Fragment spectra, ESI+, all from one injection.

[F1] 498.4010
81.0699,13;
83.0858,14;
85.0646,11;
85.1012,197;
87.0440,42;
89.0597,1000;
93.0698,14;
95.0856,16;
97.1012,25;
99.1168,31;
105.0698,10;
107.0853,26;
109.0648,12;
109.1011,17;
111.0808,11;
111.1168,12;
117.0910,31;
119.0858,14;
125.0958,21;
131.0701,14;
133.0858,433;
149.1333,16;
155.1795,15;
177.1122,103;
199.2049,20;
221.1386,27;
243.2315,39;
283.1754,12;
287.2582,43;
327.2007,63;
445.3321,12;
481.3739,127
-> [M+NH4]+ of C25H52O8; a weak lead is CCCCCCCCCCCOCCOCCOCCOCCOCCOCCOCCO or something close to it. RT = 6.2 min.
Ranked candidates for C25H52O8 [M+NH4]+: CCCCCCCCCCCOCCOCCOCCOCCOCCOCCOCCO: 0.55; not listed: 0.45
Peaks: m/z 85.1012 C6H13+; m/z 87.0440 C4H7O2+; m/z 89.0597 C4H9O2+; m/z 133.0858 C6H13O3+; m/z 177.1122 C8H17O4+; m/z 327.2007 C14H31O8+; m/z 481.3739 C25H53O8+

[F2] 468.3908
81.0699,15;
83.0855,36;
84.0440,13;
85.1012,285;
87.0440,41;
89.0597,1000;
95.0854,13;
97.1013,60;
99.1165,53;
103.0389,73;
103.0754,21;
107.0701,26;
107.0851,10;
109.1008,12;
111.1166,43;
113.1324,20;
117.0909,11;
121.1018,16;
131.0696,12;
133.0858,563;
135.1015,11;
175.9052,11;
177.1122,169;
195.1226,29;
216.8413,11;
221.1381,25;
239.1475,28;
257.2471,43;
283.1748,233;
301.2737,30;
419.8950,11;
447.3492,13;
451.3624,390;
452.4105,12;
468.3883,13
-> C24H54NO7+; most likely C24H50O7 as [M+NH4]+. No structure assigned. Likely class: Organooxygen compounds. RT = 6.3 min.
Ranked candidates for C24H50O7 [M+NH4]+: Hexaethylene glycol monododecyl ether, CCCCCCCCCCCCOCCOCCOCCOCCOCCOCCO: 0.38; CCCCCCCCCCC(C)OCCOCCOCCOCCOCCOCCO (in silico): 0.05; not listed: 0.57
Peaks: m/z 85.1012 C6H13+; m/z 87.0440 C4H7O2+; m/z 97.1013 C7H13+; m/z 99.1165 C7H15+; m/z 103.0389 C4H7O3+; m/z 111.1166 C8H15+; m/z 257.2471 C16H33O2+; m/z 283.1748 C12H27O7+; m/z 451.3624 C24H51O7+; m/z 468.3883 precursor

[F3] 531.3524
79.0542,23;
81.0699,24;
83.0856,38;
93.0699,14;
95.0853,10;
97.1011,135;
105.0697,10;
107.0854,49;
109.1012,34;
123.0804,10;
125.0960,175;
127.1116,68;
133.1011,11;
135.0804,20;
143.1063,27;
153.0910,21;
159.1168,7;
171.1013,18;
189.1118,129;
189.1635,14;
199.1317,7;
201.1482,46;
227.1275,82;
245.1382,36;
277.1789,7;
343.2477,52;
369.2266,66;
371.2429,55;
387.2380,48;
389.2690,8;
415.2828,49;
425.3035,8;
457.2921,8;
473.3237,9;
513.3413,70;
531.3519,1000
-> Best ion formula, uncertain: C28H51O9+. RT = 6.3 min.
Peaks: m/z 79.0542 C6H7+; m/z 81.0699 C6H9+; m/z 83.0856 C6H11+; m/z 93.0699 C7H9+; m/z 95.0853 C7H11+; m/z 97.1011 C7H13+; m/z 105.0697 C8H9+; m/z 107.0854 C8H11+; m/z 109.1012 C8H13+; m/z 123.0804 C8H11O+; m/z 127.1116 C8H15O+; m/z 133.1011 C10H13+; m/z 143.1063 C8H15O2+; m/z 153.0910 C9H13O2+; m/z 159.1168 C12H15+; m/z 171.1013 C9H15O3+; m/z 189.1118 C9H17O4+; m/z 189.1635 C14H21+; m/z 201.1482 C11H21O3+; m/z 227.1275 C12H19O4+; m/z 245.1382 C12H21O5+; m/z 343.2477 C19H35O5+; m/z 369.2266 C20H33O6+; m/z 371.2429 C20H35O6+; m/z 387.2380 C20H35O7+; m/z 415.2828 C26H39O4+; m/z 513.3413 C28H49O8+; m/z 531.3519 precursor

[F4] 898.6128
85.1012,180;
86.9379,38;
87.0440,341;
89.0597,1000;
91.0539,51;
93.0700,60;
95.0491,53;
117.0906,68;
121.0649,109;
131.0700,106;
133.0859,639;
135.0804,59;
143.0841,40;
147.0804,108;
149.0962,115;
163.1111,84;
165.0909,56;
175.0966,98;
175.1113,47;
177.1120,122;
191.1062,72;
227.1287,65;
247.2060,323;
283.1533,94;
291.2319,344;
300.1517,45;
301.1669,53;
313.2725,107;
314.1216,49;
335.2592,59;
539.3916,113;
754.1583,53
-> [M+NH4]+ of C45H84O16; a weak lead is CCCCCCCCCc1ccc(OCCOCCOCCOCCOCCOCCOCCOCCOCCOCCOCCOCCOCCOCCOCCO)cc1 or something close to it. RT = 6.3 min.
Ranked candidates for C45H84O16 [M+NH4]+: CCCCCCCCCc1ccc(OCCOCCOCCOCCOCCOCCOCCOCCOCCOCCOCCOCCOCCOCCOCCO)cc1: 0.39; CCC(C)CCC(CC)c1ccc(OCCOCCOCCOCCOCCOCCOCCOCCOCCOCCOCCOCCOCCOCCOCCO)cc1: 0.04; not listed: 0.57
Peaks: m/z 85.1012 C6H13+; m/z 87.0440 C4H7O2+; m/z 89.0597 C4H9O2+; m/z 91.0539 C7H7+; m/z 93.0700 C7H9+; m/z 95.0491 C6H7O+; m/z 117.0906 C6H13O2+; m/z 121.0649 C8H9O+; m/z 131.0700 C6H11O3+; m/z 133.0859 C6H13O3+; m/z 147.0804 C10H11O+; m/z 149.0962 C10H13O+; m/z 163.1111 C11H15O+; m/z 165.0909 C10H13O2+; m/z 175.0966 C8H15O4+; m/z 175.1113 C12H15O+; m/z 177.1120 C8H17O4+; m/z 191.1062 C12H15O2+; m/z 227.1287 C12H19O4+; m/z 247.2060 C17H27O+; m/z 283.1533 C15H23O5+; m/z 291.2319 C19H31O2+; m/z 313.2725 C19H37O3+; m/z 335.2592 C21H35O3+

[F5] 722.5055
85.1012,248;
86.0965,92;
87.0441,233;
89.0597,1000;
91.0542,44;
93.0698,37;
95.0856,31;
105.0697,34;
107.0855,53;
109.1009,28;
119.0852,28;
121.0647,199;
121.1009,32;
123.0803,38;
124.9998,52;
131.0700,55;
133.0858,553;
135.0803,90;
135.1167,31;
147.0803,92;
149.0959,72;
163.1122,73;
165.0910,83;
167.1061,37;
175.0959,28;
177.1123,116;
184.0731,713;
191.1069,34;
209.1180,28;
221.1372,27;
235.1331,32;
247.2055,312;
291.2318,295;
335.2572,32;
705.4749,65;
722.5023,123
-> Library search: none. Formula: undetermined. By mass alone: 163.1122 C11H15O+, 149.0959 C10H13O+, 133.0858 C6H13O3+, 131.0700 C6H11O3+, 121.0647 C8H9O+, 107.0855 C8H11+, 89.0597 C4H9O2+, 87.0441 C4H7O2+, 86.0965 C5H12N+, 85.1012 C6H13+. Commonly read as 133.0858 (polyethylene glycol unit), 89.0597 (polyethylene glycol unit), though other structures fit. RT = 6.3 min

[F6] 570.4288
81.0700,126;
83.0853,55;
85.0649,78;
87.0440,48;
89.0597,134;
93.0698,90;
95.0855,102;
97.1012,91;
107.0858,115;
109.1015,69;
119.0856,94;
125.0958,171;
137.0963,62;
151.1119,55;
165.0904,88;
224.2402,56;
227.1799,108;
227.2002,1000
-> Best ion formula, uncertain: C29H61O10+. The selected precursor is its M+1 isotope peak. RT = 6.3 min

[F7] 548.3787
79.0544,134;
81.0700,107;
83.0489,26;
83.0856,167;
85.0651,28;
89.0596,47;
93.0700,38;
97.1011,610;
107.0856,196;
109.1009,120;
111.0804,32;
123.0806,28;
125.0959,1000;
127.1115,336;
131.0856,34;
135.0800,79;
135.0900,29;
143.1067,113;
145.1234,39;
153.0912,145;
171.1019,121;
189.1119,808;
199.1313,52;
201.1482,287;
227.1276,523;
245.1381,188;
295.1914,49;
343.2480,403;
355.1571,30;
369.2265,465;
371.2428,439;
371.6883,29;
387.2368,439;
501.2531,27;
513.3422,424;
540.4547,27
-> Best ion formula, uncertain: C28H54NO9+. RT = 6.3 min.
Peaks: m/z 79.0544 C6H7+; m/z 81.0700 C6H9+; m/z 83.0856 C6H11+; m/z 89.0596 C4H9O2+; m/z 97.1011 C7H13+; m/z 107.0856 C8H11+; m/z 109.1009 C8H13+; m/z 127.1115 C8H15O+; m/z 143.1067 C8H15O2+; m/z 153.0912 C9H13O2+; m/z 171.1019 C9H15O3+; m/z 189.1119 C9H17O4+; m/z 201.1482 C11H21O3+; m/z 227.1276 C12H19O4+; m/z 245.1381 C12H21O5+; m/z 295.1914 C17H27O4+; m/z 343.2480 C19H35O5+; m/z 371.2428 C20H35O6+; m/z 387.2368 C20H35O7+; m/z 513.3422 C28H49O8+

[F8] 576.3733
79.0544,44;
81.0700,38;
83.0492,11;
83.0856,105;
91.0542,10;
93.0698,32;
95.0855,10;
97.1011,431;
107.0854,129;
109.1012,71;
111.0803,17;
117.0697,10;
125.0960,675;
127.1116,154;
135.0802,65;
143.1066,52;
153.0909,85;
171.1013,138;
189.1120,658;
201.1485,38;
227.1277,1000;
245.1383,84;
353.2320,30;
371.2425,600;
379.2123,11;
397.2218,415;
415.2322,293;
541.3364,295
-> Best ion formula, uncertain: C29H54NO10+. RT = 6.3 min.
Peaks: m/z 79.0544 C6H7+; m/z 83.0856 C6H11+; m/z 97.1011 C7H13+; m/z 107.0854 C8H11+; m/z 109.1012 C8H13+; m/z 127.1116 C8H15O+; m/z 143.1066 C8H15O2+; m/z 153.0909 C9H13O2+; m/z 171.1013 C9H15O3+; m/z 189.1120 C9H17O4+; m/z 227.1277 C12H19O4+; m/z 245.1383 C12H21O5+; m/z 371.2425 C20H35O6+; m/z 415.2322 C21H35O8+; m/z 541.3364 C29H49O9+

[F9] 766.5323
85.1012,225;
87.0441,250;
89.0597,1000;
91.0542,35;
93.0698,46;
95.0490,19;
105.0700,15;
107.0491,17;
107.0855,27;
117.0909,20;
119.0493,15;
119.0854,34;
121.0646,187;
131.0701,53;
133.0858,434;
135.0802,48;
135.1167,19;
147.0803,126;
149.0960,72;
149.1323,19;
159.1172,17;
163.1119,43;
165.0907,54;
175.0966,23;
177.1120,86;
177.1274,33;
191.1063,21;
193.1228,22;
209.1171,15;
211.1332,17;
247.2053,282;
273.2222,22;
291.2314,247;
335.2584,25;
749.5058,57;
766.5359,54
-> [M+NH4]+ of C39H72O13; a weak lead is CCCCCCCCCc1ccc(OCCOCCOCCOCCOCCOCCOCCOCCOCCOCCOCCOCCO)cc1 or something close to it. RT = 6.3 min.
Ranked candidates for C39H72O13 [M+NH4]+: CCCCCCCCCc1ccc(OCCOCCOCCOCCOCCOCCOCCOCCOCCOCCOCCOCCO)cc1: 0.33; CCCCCCC(C)(C)c1ccc(OCCOCCOCCOCCOCCOCCOCCOCCOCCOCCOCCOCCO)cc1: 0.04; not listed: 0.63
Peaks: m/z 85.1012 C6H13+; m/z 87.0441 C4H7O2+; m/z 89.0597 C4H9O2+; m/z 93.0698 C7H9+; m/z 121.0646 C8H9O+; m/z 131.0701 C6H11O3+; m/z 133.0858 C6H13O3+; m/z 147.0803 C10H11O+; m/z 149.0960 C10H13O+; m/z 163.1119 C11H15O+; m/z 165.0907 C10H13O2+; m/z 177.1120 C8H17O4+; m/z 247.2053 C17H27O+; m/z 291.2314 C19H31O2+; m/z 749.5058 C39H73O13+; m/z 766.5359 precursor

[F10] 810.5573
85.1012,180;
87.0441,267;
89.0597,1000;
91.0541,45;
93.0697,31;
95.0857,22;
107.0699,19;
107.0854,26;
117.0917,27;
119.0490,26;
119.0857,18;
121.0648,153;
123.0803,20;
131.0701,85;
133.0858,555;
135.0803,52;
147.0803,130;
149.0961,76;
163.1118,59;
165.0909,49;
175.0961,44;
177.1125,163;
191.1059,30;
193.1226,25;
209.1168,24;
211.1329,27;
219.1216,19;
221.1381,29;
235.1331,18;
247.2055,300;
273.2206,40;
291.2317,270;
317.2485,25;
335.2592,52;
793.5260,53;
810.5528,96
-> [M+NH4]+ of C41H76O14; a weak lead is CCCCCCCCCc1ccc(OCCOCCOCCOCCOCCOCCOCCOCCOCCOCCOCCOCCOCCO)cc1 or something close to it. RT = 6.3 min.
Ranked candidates for C41H76O14 [M+NH4]+: CCCCCCCCCc1ccc(OCCOCCOCCOCCOCCOCCOCCOCCOCCOCCOCCOCCOCCO)cc1: 0.23; CCCCCCC(C)(C)c1ccc(OCCOCCOCCOCCOCCOCCOCCOCCOCCOCCOCCOCCOCCO)cc1: 0.05; CCC(C)CCC(CC)c1ccc(OCCOCCOCCOCCOCCOCCOCCOCCOCCOCCOCCOCCOCCO)cc1: 0.05; CCCCCC(C)(CC)c1ccc(OCCOCCOCCOCCOCCOCCOCCOCCOCCOCCOCCOCCOCCO)cc1: 0.03; not listed: 0.64
Peaks: m/z 85.1012 C6H13+; m/z 87.0441 C4H7O2+; m/z 89.0597 C4H9O2+; m/z 91.0541 C7H7+; m/z 121.0648 C8H9O+; m/z 131.0701 C6H11O3+; m/z 133.0858 C6H13O3+; m/z 147.0803 C10H11O+; m/z 149.0961 C10H13O+; m/z 163.1118 C11H15O+; m/z 165.0909 C10H13O2+; m/z 175.0961 C8H15O4+; m/z 177.1125 C8H17O4+; m/z 247.2055 C17H27O+; m/z 291.2317 C19H31O2+; m/z 335.2592 C21H35O3+; m/z 810.5528 precursor

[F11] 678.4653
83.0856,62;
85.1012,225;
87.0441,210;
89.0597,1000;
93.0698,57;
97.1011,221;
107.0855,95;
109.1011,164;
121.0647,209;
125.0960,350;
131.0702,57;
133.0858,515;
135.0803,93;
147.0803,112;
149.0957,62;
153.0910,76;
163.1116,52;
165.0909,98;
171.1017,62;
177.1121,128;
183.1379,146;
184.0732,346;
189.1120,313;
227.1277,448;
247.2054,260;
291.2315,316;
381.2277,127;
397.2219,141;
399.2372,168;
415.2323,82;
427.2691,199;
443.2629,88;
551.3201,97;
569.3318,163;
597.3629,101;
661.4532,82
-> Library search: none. Formula: undetermined. By mass alone: 171.1017 C9H15O3+, 163.1116 C11H15O+, 133.0858 C6H13O3+, 131.0702 C6H11O3+, 121.0647 C8H9O+, 109.1011 C8H13+, 107.0855 C8H11+, 97.1011 C7H13+, 93.0698 C7H9+, 89.0597 C4H9O2+, 87.0441 C4H7O2+, 85.1012 C6H13+, 83.0856 C6H11+. Commonly read as 133.0858 (polyethylene glycol unit), 89.0597 (polyethylene glycol unit), though other structures fit. RT = 6.3 min

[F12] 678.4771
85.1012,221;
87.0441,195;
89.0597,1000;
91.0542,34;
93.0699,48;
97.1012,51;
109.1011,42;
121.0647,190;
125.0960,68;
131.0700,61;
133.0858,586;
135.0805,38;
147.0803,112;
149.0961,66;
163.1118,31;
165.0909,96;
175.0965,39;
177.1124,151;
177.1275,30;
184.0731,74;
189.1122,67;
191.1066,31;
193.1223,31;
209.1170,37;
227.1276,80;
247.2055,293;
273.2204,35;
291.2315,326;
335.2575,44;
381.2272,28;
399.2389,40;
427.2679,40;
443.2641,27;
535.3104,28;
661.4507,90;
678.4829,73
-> [M+NH4]+ of C35H64O11; a weak lead is CCCCCCCCCc1ccc(OCCOCCOCCOCCOCCOCCOCCOCCOCCOCCO)cc1 or something close to it. Likely class: Phenol ethers. RT = 6.3 min.
Ranked candidates for C35H64O11 [M+NH4]+: CCCCCCCCCc1ccc(OCCOCCOCCOCCOCCOCCOCCOCCOCCOCCO)cc1: 0.18; CCCCCCC(C)(C)c1ccc(OCCOCCOCCOCCOCCOCCOCCOCCOCCOCCO)cc1: 0.14; CC(C)CC(C)CC(C)c1ccc(OCCOCCOCCOCCOCCOCCOCCOCCOCCOCCO)cc1: 0.06; not listed: 0.62
Peaks: m/z 85.1012 C6H13+; m/z 87.0441 C4H7O2+; m/z 89.0597 C4H9O2+; m/z 93.0699 C7H9+; m/z 97.1012 C7H13+; m/z 109.1011 C8H13+; m/z 121.0647 C8H9O+; m/z 131.0700 C6H11O3+; m/z 133.0858 C6H13O3+; m/z 147.0803 C10H11O+; m/z 149.0961 C10H13O+; m/z 165.0909 C10H13O2+; m/z 177.1124 C8H17O4+; m/z 189.1122 C9H17O4+; m/z 227.1276 C12H19O4+; m/z 247.2055 C17H27O+; m/z 291.2315 C19H31O2+; m/z 335.2575 C21H35O3+; m/z 661.4507 C35H65O11+; m/z 678.4829 precursor

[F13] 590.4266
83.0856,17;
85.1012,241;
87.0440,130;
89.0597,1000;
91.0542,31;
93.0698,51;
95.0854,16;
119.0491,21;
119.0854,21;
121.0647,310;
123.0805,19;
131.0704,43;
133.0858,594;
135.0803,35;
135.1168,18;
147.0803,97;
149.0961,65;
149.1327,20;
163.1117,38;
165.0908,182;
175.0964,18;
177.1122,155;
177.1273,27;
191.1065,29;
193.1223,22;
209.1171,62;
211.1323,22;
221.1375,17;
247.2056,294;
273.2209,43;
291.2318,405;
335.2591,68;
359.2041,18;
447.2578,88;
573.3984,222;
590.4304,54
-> [M+NH4]+ of C31H56O9; a weak lead is CCCCCCCCCc1ccc(OCCOCCOCCOCCOCCOCCOCCOCCO)cc1 or something close to it. Likely class: Phenol ethers. RT = 6.3 min.
Ranked candidates for C31H56O9 [M+NH4]+: CCCCCCCCCc1ccc(OCCOCCOCCOCCOCCOCCOCCOCCO)cc1: 0.30; CCCCCCC(C)(C)c1ccc(OCCOCCOCCOCCOCCOCCOCCOCCO)cc1: 0.20; not listed: 0.50
Peaks: m/z 85.1012 C6H13+; m/z 87.0440 C4H7O2+; m/z 93.0698 C7H9+; m/z 121.0647 C8H9O+; m/z 131.0704 C6H11O3+; m/z 147.0803 C10H11O+; m/z 149.0961 C10H13O+; m/z 165.0908 C10H13O2+; m/z 209.1171 C12H17O3+; m/z 247.2056 C17H27O+; m/z 273.2209 C19H29O+; m/z 291.2318 C19H31O2+; m/z 447.2578 C22H39O9+; m/z 573.3984 C31H57O9+; m/z 590.4304 precursor

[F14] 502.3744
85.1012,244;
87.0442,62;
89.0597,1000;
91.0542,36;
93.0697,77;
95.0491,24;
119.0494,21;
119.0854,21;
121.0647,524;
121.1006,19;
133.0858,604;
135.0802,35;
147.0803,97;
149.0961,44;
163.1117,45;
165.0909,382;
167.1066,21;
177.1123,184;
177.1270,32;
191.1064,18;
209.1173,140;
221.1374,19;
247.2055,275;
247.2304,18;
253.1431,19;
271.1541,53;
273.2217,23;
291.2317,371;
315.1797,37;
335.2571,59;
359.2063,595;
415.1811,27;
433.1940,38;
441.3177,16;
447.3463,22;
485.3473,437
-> [M+NH4]+ of C27H48O7; a weak lead is CCCCCCCCCc1ccc(OCCOCCOCCOCCOCCOCCO)cc1 or something close to it. Likely class: Benzene and substituted derivatives. RT = 6.4 min.
Ranked candidates for C27H48O7 [M+NH4]+: CCCCCCC(C)(C)c1ccc(OCCOCCOCCOCCOCCOCCO)cc1: 0.21; CCCCCCCCCc1ccc(OCCOCCOCCOCCOCCOCCO)cc1: 0.14; not listed: 0.65
Peaks: m/z 85.1012 C6H13+; m/z 87.0442 C4H7O2+; m/z 93.0697 C7H9+; m/z 121.0647 C8H9O+; m/z 147.0803 C10H11O+; m/z 149.0961 C10H13O+; m/z 163.1117 C11H15O+; m/z 165.0909 C10H13O2+; m/z 209.1173 C12H17O3+; m/z 247.2055 C17H27O+; m/z 271.1541 C14H23O5+; m/z 359.2063 C18H31O7+; m/z 485.3473 C27H49O7+

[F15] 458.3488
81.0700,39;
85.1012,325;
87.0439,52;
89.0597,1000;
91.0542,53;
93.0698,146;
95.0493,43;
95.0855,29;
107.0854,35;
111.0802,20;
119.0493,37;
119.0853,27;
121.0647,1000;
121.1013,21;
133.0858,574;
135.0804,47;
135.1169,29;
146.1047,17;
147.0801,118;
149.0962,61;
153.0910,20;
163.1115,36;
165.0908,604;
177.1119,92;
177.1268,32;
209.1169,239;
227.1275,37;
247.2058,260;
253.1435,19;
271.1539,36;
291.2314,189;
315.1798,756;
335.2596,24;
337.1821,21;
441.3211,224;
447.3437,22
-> [M+NH4]+ of C25H44O6; a weak lead is CCCCCCCCCc1ccc(OCCOCCOCCOCCOCCO)cc1 or something close to it. RT = 6.4 min.
Ranked candidates for C25H44O6 [M+NH4]+: CCCCCCC(C)(C)c1ccc(OCCOCCOCCOCCOCCO)cc1: 0.28; CCCCCCCCCc1ccc(OCCOCCOCCOCCOCCO)cc1: 0.14; not listed: 0.58
Peaks: m/z 85.1012 C6H13+; m/z 87.0439 C4H7O2+; m/z 91.0542 C7H7+; m/z 93.0698 C7H9+; m/z 95.0493 C6H7O+; m/z 121.0647 C8H9O+; m/z 147.0801 C10H11O+; m/z 149.0962 C10H13O+; m/z 165.0908 C10H13O2+; m/z 209.1169 C12H17O3+; m/z 247.2058 C17H27O+; m/z 315.1798 C16H27O6+; m/z 441.3211 C25H45O6+

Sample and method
Study organism: Homo sapiens
Mass spectrometer: Q Exactive
Study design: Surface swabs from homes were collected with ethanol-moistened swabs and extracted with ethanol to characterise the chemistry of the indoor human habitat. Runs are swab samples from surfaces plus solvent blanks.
Extract: ethanol
Material: surface swab
Setting: house
Project: Homechem LCMS data
Keywords: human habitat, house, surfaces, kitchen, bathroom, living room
